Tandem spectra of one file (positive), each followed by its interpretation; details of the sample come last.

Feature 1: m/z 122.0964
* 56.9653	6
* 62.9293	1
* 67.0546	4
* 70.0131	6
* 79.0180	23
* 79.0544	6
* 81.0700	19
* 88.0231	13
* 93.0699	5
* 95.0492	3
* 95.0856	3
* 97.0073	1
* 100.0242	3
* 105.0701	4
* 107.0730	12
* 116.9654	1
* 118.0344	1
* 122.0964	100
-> Ion formula C8H12N+; adduct and structure open. It comes off at 4.1 min.

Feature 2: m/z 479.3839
* 72.0810	48 C4H10N+
* 75.9896	5
* 89.1071	5 C4H13N2+
* 95.0858	6 C7H11+
* 126.0219	27
* 128.1071	8 C7H14NO+
* 157.1324	4
* 159.1171	11 C12H15+
* 178.2145	5
* 227.1421	6 C16H19O+
* 337.2517	7
* 408.3280	9 C28H42NO+
* 409.3315	6 C25H45O4+
* 425.3528	26 C28H45N2O+
* 443.3633	20 C28H47N2O2+
* 461.3721	10 C28H49N2O3+
* 479.3832	100 C28H51N2O4+ precursor
-> [M+H]+ of C28H50N2O4; probably Putrescine-CA, CC(CCC(=O)NCCCCN)C1CCC2C3C(O)CC4CC(O)CCC4(C)C3CC(O)C12C or a near isomer. Class: Steroids and steroid derivatives. (p = 0.88). It comes off at 4.1 min.
Chance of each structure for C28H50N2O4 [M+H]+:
- Putrescine-CA, CC(CCC(=O)NCCCCN)C1CCC2C3C(O)CC4CC(O)CCC4(C)C3CC(O)C12C, p=23%
- CC(CCC(=O)NCCCCN)C1C(O)CC2C3C(O)CC4CC(O)CCC4(C)C3CCC21C (in silico), p=6%
- not listed, p=71%

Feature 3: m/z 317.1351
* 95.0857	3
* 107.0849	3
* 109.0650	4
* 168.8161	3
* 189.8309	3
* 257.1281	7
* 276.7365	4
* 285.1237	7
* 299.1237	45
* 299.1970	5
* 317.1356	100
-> Ion formula C16H22NaO5+; adduct and structure open. This scan alone may not settle the call. It comes off at 4.2 min.

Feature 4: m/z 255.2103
* 81.0699	4 C6H9+
* 93.0699	2 C7H9+
* 95.0853	3 C7H11+
* 105.0702	2 C8H9+
* 107.0490	5
* 107.0854	3 C8H11+
* 109.1014	2 C8H13+
* 119.0850	2 C9H11+
* 126.0490	2
* 131.0851	3 C10H11+
* 145.1007	9 C11H13+
* 147.1165	4 C11H15+
* 149.1329	4 C11H17+
* 159.1170	13 C12H15+
* 161.0960	28
* 173.1320	19 C13H17+
* 187.1487	3 C14H19+
* 199.1474	8 C15H19+
* 255.2106	100 C19H27+ precursor
-> Ion formula C19H27+; adduct and structure open. (p = 0.95). It comes off at 4.2 min.
Chance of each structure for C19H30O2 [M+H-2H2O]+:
- Androsterone, CC12CCC3C(CCC4CC(O)CCC43C)C1CCC2=O, p=10%
- CC12C=CCC1C1C(O)CC3CC(O)CCC3(C)C1CC2, p=7%
- not listed, p=83%

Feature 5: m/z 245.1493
* 55.0547	3
* 57.0703	8 C4H9+
* 61.0401	69
* 69.0702	59 C5H9+
* 71.0858	15 C5H11+
* 86.0965	6 C5H12N+
* 87.0189	7 C2H3N2O2+
* 87.0805	5 C5H11O+
* 111.1168	37 C8H15+
* 139.1117	100 C9H15O+
* 140.1150	5
* 156.1384	19 C9H18NO+
* 157.0609	3
* 157.1223	22 C9H17O2+
* 182.1174	4
* 184.1331	3
* 199.1440	9 C10H19N2O2+
* 202.1438	2
* 203.1276	2
* 227.1392	10 C11H19N2O3+
* 245.1494	6 C11H21N2O4+ precursor
-> [M+H]+ of C11H20N2O4; best candidate, uncertain: 2-(carbamoylcarbamoyl)-2-ethyl-3-methylhexanoic acid, CCCC(C)C(CC)(C(=O)O)C(=O)NC(N)=O. Class: Carboxylic acids and derivatives. (p = 0.67). It comes off at 4.2 min.
Chance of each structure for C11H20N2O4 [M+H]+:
- 2-(carbamoylcarbamoyl)-2-ethyl-3-methylhexanoic acid, CCCC(C)C(CC)(C(=O)O)C(=O)NC(N)=O, p=67%
- not listed, p=33%

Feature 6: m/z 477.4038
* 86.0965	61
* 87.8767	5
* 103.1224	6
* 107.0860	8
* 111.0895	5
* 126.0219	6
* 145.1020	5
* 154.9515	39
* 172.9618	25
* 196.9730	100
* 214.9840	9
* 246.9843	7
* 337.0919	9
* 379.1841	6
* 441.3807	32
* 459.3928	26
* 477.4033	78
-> Likely formula C29H52N2O3 ([M+H]+, ion C29H53N2O3+). It comes off at 4.2 min.

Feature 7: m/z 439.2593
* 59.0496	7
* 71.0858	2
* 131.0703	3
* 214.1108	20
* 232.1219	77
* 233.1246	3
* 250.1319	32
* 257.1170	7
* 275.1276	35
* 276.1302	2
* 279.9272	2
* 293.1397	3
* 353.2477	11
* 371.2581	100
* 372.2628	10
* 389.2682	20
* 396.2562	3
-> By mass alone: 59.0496 C3H7O+. Formula candidates: C24H40O5P+, score 0.09. It comes off at 4.2 min.

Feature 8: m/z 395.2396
* 102.9593	3
* 132.1137	2
* 214.8935	2
* 253.1749	2
* 272.1285	3
* 377.2314	10 C20H34NaO5+
* 377.2874	2
* 395.2401	100 C20H36NaO6+ precursor
-> Ion formula probably C20H36NaO6+. (p = 0.66). It comes off at 4.3 min.

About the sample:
Organism: Rattus norvegicus
Instrument: Q Exactive
Study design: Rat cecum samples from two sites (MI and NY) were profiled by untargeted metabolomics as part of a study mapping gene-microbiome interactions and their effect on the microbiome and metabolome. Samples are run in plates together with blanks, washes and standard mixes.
Setting: site NY
Extract: 50% MeOH
Method: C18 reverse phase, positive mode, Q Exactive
Material: cecum
Study: CMI - SEED - Cecum Metabolomics
Repository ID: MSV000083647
